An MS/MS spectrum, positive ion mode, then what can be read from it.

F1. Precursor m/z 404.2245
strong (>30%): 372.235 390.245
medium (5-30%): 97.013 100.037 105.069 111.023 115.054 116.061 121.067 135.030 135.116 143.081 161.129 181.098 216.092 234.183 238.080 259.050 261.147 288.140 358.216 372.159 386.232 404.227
By mass alone: 143.081 C6H11N2O2+, 135.116 C10H15+, 115.054 C9H7+, 105.069 C8H9+. It comes off at 2.9 min.

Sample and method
Organism listed for the study: Alcyonacea
Instrument: maXis 4G
Preparation in this study: Extracts analysed on a maXis 4G Q-TOF mass spectrometer.
Method: maXis 4G, LC-MS/MS
Project: SIO coral
Repository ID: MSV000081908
